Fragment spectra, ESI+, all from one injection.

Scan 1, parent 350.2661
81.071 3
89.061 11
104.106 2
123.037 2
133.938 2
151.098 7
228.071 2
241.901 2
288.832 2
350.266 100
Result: Fragments with one fitting formula: 104.106 C5H14NO+, 89.061 C4H9O2+, 81.071 C6H9+. RT 11.8 min.

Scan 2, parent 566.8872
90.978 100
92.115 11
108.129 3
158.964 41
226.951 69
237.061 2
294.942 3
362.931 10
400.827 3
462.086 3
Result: Reads as inorganic or metal-containing ion. Estimated probability 0.80. RT 11.9 min.

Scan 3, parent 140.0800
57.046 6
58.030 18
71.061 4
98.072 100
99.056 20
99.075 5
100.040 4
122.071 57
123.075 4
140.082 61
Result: Fragments with one fitting formula: 58.030 C2H4NO+, 57.046 C2H5N2+. RT 12.0 min.

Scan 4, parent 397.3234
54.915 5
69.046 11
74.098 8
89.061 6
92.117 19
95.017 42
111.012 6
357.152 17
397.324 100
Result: Fragments with one fitting formula: 89.061 C4H9O2+, 74.098 C4H12N+, 69.046 C3H5N2+. RT 11.9 min.

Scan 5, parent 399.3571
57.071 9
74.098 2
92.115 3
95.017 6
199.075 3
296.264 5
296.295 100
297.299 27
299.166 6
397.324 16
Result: [M+H]+ of C23H46N2O3; a weak lead is pendecamaine, CCCCCCCCCCCCCCCC(=O)NCCC[N+](C)(C)CC(=O)[O-] or something close to it. Estimated probability 0.68. RT 12.0 min.
Peaks: 296.295 C19H38NO+; 57.071 C4H9+
Ranked candidates for C23H46N2O3 [M+H]+: 68% pendecamaine, CCCCCCCCCCCCCCCC(=O)NCCC[N+](C)(C)CC(=O)[O-]; 32% something else

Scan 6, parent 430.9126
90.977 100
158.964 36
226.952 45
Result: Reads as inorganic or metal-containing ion. Estimated probability 0.80. RT 11.8 min.

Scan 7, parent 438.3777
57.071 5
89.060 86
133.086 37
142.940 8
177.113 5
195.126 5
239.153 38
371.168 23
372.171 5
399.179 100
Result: Best ion formula, uncertain: C23H52NO6+. RT 12.0 min.

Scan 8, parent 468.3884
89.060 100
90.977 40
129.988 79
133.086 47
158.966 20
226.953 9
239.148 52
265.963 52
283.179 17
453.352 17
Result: Best ion formula, uncertain: C24H54NO7+. Estimated probability 0.58. RT 11.9 min.
Peaks: 283.179 C12H27O7+; 239.148 C10H23O6+
Ranked candidates for C24H50O7 [M+NH4]+: 21% Hexaethylene glycol monododecyl ether, CCCCCCCCCCCCOCCOCCOCCOCCOCCOCCO; 6% CCCCCCCCCCC(C)OCCOCCOCCOCCOCCOCCO (in silico); 3% CCCCCCCC(CCCC)OCCOCCOCCOCCOCCOCCO; 70% something else

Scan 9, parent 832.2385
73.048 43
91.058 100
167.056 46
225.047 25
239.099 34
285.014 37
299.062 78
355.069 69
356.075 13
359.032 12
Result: Reads as siloxane background ion. Estimated probability 0.95. RT 11.9 min.

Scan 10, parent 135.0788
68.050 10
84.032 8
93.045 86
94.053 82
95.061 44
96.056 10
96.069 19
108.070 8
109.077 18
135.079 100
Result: Fragments with one fitting formula: 95.061 C5H7N2+, 68.050 C4H6N+. RT 12.0 min.

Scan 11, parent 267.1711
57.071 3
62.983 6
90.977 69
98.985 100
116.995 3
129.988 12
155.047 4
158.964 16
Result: [M+H]+ of C12H27O4P; a weak lead is Tributyl phosphate, CCCCOP(=O)(OCCCC)OCCCC or something close to it. Class: Organic phosphoric acids and derivatives. This scan alone may not settle the call. Estimated probability 0.58. RT 11.8 min.
Peaks: 155.047 C4H12O4P+; 98.985 H4O4P+
Ranked candidates for C12H27O4P [M+H]+: 37% Tributyl phosphate, CCCCOP(=O)(OCCCC)OCCCC; 9% Triisobutyl phosphate, CC(C)COP(=O)(OCC(C)C)OCC(C)C; 54% something else

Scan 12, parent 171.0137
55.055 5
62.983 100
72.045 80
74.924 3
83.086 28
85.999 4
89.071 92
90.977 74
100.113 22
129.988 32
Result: Unassigned. RT 11.8 min.

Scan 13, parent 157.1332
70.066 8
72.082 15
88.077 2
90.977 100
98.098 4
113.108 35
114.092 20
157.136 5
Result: Best ion formula, uncertain: C8H17N2O+. Some main peaks are unassigned, so the spectrum may be mixed. RT 11.9 min.

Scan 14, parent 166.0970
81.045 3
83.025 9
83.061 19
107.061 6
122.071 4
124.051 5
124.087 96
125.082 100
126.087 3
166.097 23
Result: Ion C8H12N3O+, likely [M+H]+ of C8H11N3O; structure open. Estimated probability 0.87. RT 12.0 min.
Peaks: 166.097 C8H12N3O+ precursor; 124.087 C6H10N3+; 124.051 C5H6N3O+; 107.061 C6H7N2+; 83.061 C4H7N2+; 83.025 C3H3N2O+
Ranked candidates for C8H11N3O [M+H]+: 9% N-(2,5-dimethylpyrimidin-4-yl)acetamide, CC(=O)Nc1nc(C)ncc1C (in silico); 4% CC(=O)Nc1cnc(C)nc1C (in silico); 4% CC(=O)Nc1nc(C)cnc1C (in silico); 83% something else

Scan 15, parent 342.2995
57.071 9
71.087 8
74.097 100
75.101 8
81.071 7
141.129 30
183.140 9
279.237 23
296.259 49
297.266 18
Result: Ion C20H40NO3+, likely [M+H]+ of C20H39NO3; structure open. Estimated probability 0.84. RT 11.9 min.
Peaks: 296.259 C18H34NO2+; 141.129 C9H17O+; 81.071 C6H9+; 74.097 C4H12N+; 71.087 C5H11+; 57.071 C4H9+

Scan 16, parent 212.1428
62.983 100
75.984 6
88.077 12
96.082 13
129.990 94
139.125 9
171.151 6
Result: Fragments with one fitting formula: 139.125 C8H15N2+, 96.082 C6H10N+, 88.077 C4H10NO+. RT 11.9 min.

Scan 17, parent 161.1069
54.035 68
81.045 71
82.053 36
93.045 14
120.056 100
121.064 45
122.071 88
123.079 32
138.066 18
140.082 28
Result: Ion C10H13N2+, likely [M+H]+ of C10H12N2; structure open. Some main peaks are unassigned, so the spectrum may be mixed. RT 12.0 min.

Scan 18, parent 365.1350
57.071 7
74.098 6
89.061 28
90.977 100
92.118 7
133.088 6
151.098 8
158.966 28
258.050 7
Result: Fragments with one fitting formula: 89.061 C4H9O2+, 74.098 C4H12N+, 57.071 C4H9+. RT 11.9 min.

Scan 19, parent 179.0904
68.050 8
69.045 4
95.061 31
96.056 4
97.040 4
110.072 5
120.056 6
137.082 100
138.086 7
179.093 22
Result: Fragments with one fitting formula: 95.061 C5H7N2+, 68.050 C4H6N+. RT 12.0 min.

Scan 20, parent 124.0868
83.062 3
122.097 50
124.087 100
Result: Best ion formula, uncertain: C6H10N3+. RT 11.9 min.

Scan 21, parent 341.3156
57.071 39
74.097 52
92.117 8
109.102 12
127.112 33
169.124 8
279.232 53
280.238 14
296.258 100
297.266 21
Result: Best ion formula, uncertain: C20H41N2O2+. Estimated probability 0.69. RT 11.8 min.
Peaks: 296.258 C18H34NO2+; 169.124 C10H17O2+; 127.112 C8H15O+; 109.102 C8H13+; 74.097 C4H12N+; 57.071 C4H9+

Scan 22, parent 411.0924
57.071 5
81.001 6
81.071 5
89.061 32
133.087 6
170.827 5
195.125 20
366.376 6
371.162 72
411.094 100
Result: Fragments with one fitting formula: 89.061 C4H9O2+, 81.071 C6H9+, 57.071 C4H9+. RT 12.0 min.

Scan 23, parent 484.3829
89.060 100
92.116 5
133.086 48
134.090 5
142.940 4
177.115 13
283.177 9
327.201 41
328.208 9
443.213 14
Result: Ion C24H54NO8+, likely [M+NH4]+ of C24H50O8; structure open. Class: Organooxygen compounds. Estimated probability 0.82. RT 12.0 min.
Peaks: 327.201 C14H31O8+; 283.177 C12H27O7+; 177.115 C8H17O4+; 133.086 C6H13O3+; 89.060 C4H9O2+
Ranked candidates for C24H50O8 [M+NH4]+: 7% CCCCCCCCC(C)OCCOCCOCCOCCOCCOCCOCCO (in silico); 5% CCCCCCCCCCOCCOCCOCCOCCOCCOCCOCCO; 5% CCCCCCC(CCC)OCCOCCOCCOCCOCCOCCOCCO; 4% CCCCCC(CCCC)OCCOCCOCCOCCOCCOCCOCCO; 3% CCCCCCCC(CC)OCCOCCOCCOCCOCCOCCOCCO (in silico); 76% something else

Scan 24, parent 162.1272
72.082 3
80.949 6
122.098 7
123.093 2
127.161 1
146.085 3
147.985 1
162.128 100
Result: Fragments with one fitting formula: 72.082 C4H10N+. RT 11.8 min.

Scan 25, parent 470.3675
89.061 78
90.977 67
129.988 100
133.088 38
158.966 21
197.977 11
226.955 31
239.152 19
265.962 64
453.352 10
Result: Ion C23H52NO8+, likely [M+NH4]+ of C23H48O8; structure open. Some main peaks are unassigned, so the spectrum may be mixed. RT 11.9 min.

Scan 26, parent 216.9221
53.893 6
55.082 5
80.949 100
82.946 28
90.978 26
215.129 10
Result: Reads as salt cluster ion (C2O2ClF3Na3+). Estimated probability 0.97. RT 11.9 min.

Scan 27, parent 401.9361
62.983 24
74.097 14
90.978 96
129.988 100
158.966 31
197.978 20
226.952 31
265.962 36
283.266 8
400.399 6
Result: Reads as inorganic or metal-containing ion. Estimated probability 0.80. RT 11.9 min.

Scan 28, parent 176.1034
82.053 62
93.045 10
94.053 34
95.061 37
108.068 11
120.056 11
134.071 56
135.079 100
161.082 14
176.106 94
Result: Not annotated. RT 12.0 min.

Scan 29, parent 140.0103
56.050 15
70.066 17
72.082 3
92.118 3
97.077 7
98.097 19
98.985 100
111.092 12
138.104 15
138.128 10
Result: Best ion formula, uncertain: C2H7NO4P+. Estimated probability 0.55. RT 11.8 min.
Peaks: 98.985 H4O4P+

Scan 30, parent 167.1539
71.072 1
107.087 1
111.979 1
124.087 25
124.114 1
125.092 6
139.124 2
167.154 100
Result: Fragments with one fitting formula: 139.124 C8H15N2+, 107.087 C8H11+. RT 11.9 min.

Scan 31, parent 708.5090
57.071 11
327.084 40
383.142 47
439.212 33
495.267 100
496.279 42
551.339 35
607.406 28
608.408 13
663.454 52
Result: Mass differences fit C2H7N to 663.454. Fragments with one fitting formula: 57.071 C4H9+. RT 11.9 min.

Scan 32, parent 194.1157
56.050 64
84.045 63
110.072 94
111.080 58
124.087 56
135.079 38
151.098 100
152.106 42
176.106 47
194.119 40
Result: Best ion formula, uncertain: C11H16NO2+. This scan alone may not settle the call. RT 12.0 min.

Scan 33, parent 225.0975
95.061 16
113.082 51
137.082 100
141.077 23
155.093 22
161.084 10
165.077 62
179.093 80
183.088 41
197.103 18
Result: Ion C9H13N4O3+, likely [M+H]+ of C9H12N4O3; structure open. Estimated probability 0.85. RT 12.0 min.
Peaks: 197.103 C8H13N4O2+; 183.088 C7H11N4O2+; 179.093 C8H11N4O+; 165.077 C7H9N4O+; 161.084 C8H9N4+; 155.093 C6H11N4O+; 141.077 C5H9N4O+; 137.082 C6H9N4+; 113.082 C4H9N4+; 95.061 C5H7N2+

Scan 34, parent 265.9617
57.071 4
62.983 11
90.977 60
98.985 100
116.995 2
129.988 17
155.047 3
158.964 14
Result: Reads as inorganic or metal-containing ion. Estimated probability 0.80. RT 11.8 min.

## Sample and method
Organism listed for the study: Law enforcement seizures, Powder
Study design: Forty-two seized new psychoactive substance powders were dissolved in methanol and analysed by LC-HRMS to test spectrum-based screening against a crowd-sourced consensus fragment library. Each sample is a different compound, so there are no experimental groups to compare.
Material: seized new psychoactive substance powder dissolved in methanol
Extract: methanol
Title: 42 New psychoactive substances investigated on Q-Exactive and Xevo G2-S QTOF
